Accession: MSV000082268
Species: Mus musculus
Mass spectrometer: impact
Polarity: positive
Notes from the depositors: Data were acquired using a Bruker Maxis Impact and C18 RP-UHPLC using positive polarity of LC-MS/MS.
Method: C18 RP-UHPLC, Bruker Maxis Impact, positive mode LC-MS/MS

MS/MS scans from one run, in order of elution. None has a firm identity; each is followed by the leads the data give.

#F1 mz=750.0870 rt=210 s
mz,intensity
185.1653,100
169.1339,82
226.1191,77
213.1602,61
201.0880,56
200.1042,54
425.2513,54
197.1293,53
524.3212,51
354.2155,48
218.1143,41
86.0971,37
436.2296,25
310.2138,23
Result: By mass alone: 86.0971 C5H12N+.

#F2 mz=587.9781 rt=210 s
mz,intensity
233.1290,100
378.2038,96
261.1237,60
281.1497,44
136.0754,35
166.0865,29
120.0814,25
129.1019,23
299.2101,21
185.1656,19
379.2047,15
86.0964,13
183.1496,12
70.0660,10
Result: By mass alone: 86.0964 C5H12N+, 70.0660 C4H8N+.

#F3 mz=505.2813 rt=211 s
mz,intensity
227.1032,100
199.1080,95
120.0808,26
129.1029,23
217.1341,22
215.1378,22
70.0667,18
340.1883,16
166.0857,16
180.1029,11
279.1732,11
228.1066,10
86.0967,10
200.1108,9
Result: By mass alone: 120.0808 C8H10N+, 86.0967 C5H12N+, 70.0667 C4H8N+.
